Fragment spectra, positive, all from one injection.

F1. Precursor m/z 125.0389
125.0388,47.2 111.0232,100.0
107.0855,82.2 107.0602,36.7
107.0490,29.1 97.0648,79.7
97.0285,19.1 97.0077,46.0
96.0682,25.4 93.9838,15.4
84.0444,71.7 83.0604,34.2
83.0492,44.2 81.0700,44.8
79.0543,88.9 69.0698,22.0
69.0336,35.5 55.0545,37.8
Precursor loses C2H4 to 97.0077. Elutes at 10.3 min.

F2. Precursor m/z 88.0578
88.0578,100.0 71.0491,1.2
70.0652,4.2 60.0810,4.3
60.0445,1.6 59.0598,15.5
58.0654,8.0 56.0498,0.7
Not annotated. Elutes at 10.3 min.

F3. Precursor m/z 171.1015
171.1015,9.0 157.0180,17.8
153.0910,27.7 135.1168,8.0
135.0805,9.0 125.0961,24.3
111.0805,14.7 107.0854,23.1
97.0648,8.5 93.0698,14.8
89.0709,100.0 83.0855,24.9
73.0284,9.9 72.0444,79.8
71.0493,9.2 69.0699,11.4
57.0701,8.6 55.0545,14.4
Ion C9H15O3+, likely [M+H]+ of C9H14O3; structure open. Elutes at 10.3 min.

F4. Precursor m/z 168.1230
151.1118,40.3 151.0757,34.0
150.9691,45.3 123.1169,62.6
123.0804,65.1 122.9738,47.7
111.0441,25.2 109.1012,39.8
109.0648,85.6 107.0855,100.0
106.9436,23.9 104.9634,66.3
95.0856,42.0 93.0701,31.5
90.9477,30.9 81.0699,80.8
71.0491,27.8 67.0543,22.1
Tentative composition C6H18NO4+. This ion alone may not settle the call. Much of the strong signal is not assigned to this ion. Elutes at 10.3 min.

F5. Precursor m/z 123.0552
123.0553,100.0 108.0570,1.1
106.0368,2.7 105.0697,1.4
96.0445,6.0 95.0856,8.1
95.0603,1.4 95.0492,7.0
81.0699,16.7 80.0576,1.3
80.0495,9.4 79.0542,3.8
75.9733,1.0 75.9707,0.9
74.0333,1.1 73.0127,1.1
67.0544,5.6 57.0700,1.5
Ion C6H7N2O+, likely [M+H]+ of C6H6N2O; structure open. Elutes at 10.3 min.

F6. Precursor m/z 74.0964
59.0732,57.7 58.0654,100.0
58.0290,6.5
Ion C4H12N+, likely [M+H]+ of C4H11N; structure open. Class: Organonitrogen compounds. Elutes at 10.4 min.
Chance of each structure: N,N-Dimethylethylamine, CCN(C)C as [M+H]+ (0.30); Diethylamine, CCNCC as [M+H]+ (0.14); Tetramethylammonium, C[N+](C)(C)C as [M]+ (0.13); none of these (0.43)
Assigned peaks: 58.0654 C3H8N+ (CH4 lost)

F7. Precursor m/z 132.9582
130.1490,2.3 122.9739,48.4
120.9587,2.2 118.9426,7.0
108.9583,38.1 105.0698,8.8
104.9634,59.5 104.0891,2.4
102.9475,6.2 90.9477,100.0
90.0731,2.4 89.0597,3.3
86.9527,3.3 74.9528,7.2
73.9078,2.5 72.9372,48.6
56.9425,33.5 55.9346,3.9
Reads as inorganic or metal-containing ion. Elutes at 10.4 min.

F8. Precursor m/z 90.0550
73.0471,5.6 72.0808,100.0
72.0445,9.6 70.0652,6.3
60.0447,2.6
Ion formula C3H8NO2+; adduct and structure open. Elutes at 10.4 min.

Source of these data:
Acquired on: Q Exactive HF
Run type: pooled QC
Method: reverse phase, positive mode, data dependent acquisition, Q Exactive HF
Data set: Komagataella phaffii metabolites RP MeOH
